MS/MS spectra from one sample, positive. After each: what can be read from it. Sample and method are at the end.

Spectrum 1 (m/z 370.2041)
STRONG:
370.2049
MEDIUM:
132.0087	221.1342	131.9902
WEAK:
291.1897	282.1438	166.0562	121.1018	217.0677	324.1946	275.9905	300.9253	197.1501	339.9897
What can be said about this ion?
Small ions: 121.1018 C9H13+. tR 6.8 min.

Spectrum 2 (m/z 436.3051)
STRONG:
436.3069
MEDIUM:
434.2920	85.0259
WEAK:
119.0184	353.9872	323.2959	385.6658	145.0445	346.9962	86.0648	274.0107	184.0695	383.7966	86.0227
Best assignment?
Small ions: 86.0227 C3H4NO2+. tR 7.1 min.

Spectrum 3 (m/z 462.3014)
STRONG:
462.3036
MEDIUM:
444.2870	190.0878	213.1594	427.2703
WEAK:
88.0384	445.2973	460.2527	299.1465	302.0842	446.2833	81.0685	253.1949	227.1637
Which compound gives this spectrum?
Precursor loses H2O to 444.2870. Small ions: 88.0384 C3H6NO2+. tR 7.2 min.

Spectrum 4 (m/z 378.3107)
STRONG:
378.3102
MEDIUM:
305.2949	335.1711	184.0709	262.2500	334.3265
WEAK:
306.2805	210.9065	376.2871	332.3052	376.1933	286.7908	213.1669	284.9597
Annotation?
Precursor loses CH2O2 to 332.3052. tR 7.2 min.

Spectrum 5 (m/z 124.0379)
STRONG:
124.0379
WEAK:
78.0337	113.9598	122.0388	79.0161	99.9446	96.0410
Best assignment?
Tentative composition C6H6NO2+. This scan alone may not settle the call. tR 7.2 min.

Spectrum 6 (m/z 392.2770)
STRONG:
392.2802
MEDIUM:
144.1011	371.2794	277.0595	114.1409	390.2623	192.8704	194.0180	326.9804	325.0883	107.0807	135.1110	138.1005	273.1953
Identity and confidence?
Tentative composition C23H38NO4+. This scan alone may not settle the call. tR 7.3 min.

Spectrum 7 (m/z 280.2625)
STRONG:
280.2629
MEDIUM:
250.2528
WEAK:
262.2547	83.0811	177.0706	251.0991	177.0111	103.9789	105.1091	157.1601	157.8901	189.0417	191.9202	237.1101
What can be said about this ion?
Tentative composition C18H34NO+. tR 7.4 min.

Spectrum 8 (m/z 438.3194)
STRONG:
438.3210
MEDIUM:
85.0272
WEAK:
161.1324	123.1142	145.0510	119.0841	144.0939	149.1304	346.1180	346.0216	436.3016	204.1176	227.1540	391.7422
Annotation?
Tentative composition C25H44NO5+. This scan alone may not settle the call. tR 7.5 min.

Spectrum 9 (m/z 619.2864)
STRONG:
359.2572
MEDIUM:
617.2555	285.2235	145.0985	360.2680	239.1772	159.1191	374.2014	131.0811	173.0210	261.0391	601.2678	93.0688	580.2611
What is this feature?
Likely the lipid LPI 20:5 (C29H47O12P, [M+H]+). Estimated probability 0.75. tR 7.8 min.
Assigned peaks: 359.2572: C23H35O3+; 261.0391: C13H9O6+; 93.0688: C7H9+

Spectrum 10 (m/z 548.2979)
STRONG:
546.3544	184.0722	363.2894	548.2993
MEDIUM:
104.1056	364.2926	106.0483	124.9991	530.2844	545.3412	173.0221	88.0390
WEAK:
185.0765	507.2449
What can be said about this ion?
The ion is C26H47NO9P+. Class: Glycerophospholipids. Estimated probability 0.98. tR 8.5 min.
Assigned peaks: 548.2993: C26H47NO9P+ (precursor); 530.2844: C26H45NO8P+ (H2O lost); 363.2894: C23H39O3+; 184.0722: C5H15NO4P+; 124.9991: C2H6O4P+; 106.0483: C3H8NO3+; 104.1056: C5H14NO+; 88.0390: C3H6NO2+

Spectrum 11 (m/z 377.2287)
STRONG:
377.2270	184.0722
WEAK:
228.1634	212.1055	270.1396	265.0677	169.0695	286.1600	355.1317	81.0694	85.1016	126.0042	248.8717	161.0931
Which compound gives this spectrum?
Small ions: 85.1016 C6H13+, 81.0694 C6H9+. tR 8.7 min.

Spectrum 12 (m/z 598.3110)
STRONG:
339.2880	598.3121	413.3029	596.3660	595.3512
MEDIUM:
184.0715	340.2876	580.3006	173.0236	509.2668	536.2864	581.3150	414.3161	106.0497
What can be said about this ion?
Precursor loses H2O to 580.3006. tR 8.8 min.

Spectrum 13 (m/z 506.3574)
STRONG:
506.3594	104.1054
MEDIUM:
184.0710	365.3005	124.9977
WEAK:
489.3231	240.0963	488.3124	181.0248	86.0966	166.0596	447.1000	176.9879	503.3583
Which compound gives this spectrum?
Tentatively the lipid LPC O-18:2 (C26H52NO6P, [M+H]+). Estimated probability 0.55. tR 8.9 min.
Assigned peaks: 506.3594: C26H53NO6P+ (precursor); 365.3005: C23H41O3+; 240.0963: C8H19NO5P+; 184.0710: C5H15NO4P+; 181.0248: C5H10O5P+; 124.9977: C2H6O4P+; 104.1054: C5H14NO+; 86.0966: C5H12N+

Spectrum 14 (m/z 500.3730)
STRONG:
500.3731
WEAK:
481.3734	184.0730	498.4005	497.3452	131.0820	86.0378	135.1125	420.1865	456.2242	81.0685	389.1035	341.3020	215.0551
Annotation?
No annotation. tR 9.0 min.

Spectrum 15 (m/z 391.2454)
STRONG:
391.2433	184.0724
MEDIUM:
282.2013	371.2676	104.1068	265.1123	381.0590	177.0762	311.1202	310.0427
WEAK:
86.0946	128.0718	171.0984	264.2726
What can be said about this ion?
Small ions: 104.1068 C5H14NO+, 86.0946 C5H12N+. Possible markers: 104.1068 (choline). tR 9.0 min.

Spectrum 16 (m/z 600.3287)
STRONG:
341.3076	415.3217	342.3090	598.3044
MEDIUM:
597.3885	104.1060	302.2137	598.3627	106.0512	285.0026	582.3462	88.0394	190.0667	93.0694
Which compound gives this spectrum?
Small ions: 104.1060 C5H14NO+, 93.0694 C7H9+, 88.0394 C3H6NO2+. Possible markers: 104.1060 (choline). tR 9.2 min.

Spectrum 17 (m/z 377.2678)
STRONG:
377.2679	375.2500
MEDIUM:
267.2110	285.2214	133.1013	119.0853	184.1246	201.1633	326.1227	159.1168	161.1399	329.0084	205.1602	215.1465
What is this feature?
Tentative composition C23H37O4+. tR 9.3 min.

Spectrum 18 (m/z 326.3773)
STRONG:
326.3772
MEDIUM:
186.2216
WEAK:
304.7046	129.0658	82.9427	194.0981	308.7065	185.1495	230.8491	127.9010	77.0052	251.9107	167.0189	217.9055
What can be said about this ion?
Tentatively Didecyl-dimethylammonium, CCCCCCCCCC[N+](C)(C)CCCCCCCCCC or a related isomer (C22H48N, [M]+). Class: Organonitrogen compounds. Estimated probability 0.58. tR 9.5 min.
Structure candidates for C22H48N [M]+, most likely first: Didecyl-dimethylammonium, CCCCCCCCCC[N+](C)(C)CCCCCCCCCC: 0.58; other: 0.42
Assigned peaks: 326.3772: C22H48N+ (precursor); 186.2216: C12H28N+

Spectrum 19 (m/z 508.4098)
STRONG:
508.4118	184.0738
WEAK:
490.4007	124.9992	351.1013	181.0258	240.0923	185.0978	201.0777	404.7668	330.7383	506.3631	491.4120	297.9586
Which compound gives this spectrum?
Candidate ion formulas, none certain: C34H54NO2+, score 0.41. Precursor loses H2O to 490.4007. tR 9.6 min.

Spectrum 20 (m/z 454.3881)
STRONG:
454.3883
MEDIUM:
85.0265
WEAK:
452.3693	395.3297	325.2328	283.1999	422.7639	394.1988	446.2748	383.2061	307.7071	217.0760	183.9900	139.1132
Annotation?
The ion is C27H52NO4+. This scan alone may not settle the call. tR 9.7 min.

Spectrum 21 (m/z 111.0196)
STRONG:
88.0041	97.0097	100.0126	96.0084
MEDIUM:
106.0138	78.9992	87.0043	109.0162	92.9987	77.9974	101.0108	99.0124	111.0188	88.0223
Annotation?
Small ions: 96.0084 C4H2NO2+. tR 10.3 min.

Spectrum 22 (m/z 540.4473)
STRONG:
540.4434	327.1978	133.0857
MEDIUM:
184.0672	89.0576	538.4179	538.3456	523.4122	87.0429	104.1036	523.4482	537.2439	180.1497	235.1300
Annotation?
Tentative composition C28H62NO8+. This scan alone may not settle the call. tR 10.3 min.

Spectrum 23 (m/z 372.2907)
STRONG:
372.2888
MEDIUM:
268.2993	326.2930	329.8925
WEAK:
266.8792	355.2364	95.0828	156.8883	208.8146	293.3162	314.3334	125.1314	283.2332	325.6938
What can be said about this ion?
Small ions: 125.1314 C9H17+. tR 10.7 min.

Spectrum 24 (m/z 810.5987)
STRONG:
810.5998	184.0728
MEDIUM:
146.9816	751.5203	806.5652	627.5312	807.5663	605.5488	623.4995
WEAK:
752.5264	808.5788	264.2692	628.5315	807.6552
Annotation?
Tentative composition C46H85NO8P+. Class: Glycerophospholipids. Estimated probability 0.65. tR 10.8 min.
Assigned peaks: 810.5998: C46H85NO8P+ (precursor); 751.5203: C43H76O8P+ (C3H9N lost); 627.5312: C41H71O4+; 623.4995: C34H72O7P+; 605.5488: C39H73O4+; 264.2692: C18H34N+; 184.0728: C5H15NO4P+

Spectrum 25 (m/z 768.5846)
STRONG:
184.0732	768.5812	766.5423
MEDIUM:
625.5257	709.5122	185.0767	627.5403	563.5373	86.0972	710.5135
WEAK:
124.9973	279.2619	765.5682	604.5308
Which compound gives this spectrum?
C44H83NO7P+; most likely C44H82NO7P as [M+H]+. No structure assigned. Class: Glycerophospholipids. Estimated probability 0.81. tR 10.9 min.
Assigned peaks: 768.5812: C44H83NO7P+ (precursor); 710.5135: C40H73NO7P+ (C4H10 lost); 709.5122: C41H74O7P+ (C3H9N lost); 625.5257: C38H74O4P+; 563.5373: C37H71O3+; 86.0972: C5H12N+

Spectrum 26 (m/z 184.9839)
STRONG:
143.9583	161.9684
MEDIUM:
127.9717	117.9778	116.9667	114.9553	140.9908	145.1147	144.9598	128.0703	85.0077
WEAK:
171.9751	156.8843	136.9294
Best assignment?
Reads as inorganic or metal-containing ion. Estimated probability 0.80. tR 10.9 min.

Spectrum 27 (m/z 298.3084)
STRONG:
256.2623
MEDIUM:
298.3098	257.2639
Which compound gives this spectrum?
C19H40NO+; most likely C19H39NO as [M+H]+. No structure assigned. Class: Fatty Acyls. This scan alone may not settle the call. Estimated probability 0.92. tR 11.3 min.
Structure candidates for C19H39NO [M+H]+, most likely first: Palmitoylisopropylamide, CCCCCCCCCCCCCCCC(=O)NC(C)C: 0.30; Hexadecanoic acid propylamide, CCCCCCCCCCCCCCCC(=O)NCCC: 0.03; other: 0.67
Assigned peaks: 298.3098: C19H40NO+ (precursor); 256.2623: C16H34NO+ (C3H6 lost)

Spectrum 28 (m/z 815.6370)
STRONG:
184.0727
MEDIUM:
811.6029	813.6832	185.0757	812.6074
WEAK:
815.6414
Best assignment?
Likely the lipid PC 38:2 (C46H88NO8P, [M+H]+). What was isolated is the M+1 isotope of that ion. Estimated probability 0.72. tR 12.2 min.

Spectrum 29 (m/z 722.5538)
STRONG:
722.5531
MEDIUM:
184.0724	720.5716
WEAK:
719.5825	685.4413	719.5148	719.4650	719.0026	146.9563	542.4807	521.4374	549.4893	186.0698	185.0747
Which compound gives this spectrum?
No annotation. tR 12.9 min.

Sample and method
Species: Mus musculus
MS platform: maXis
This injection: health: autism spectrum disorder model
Data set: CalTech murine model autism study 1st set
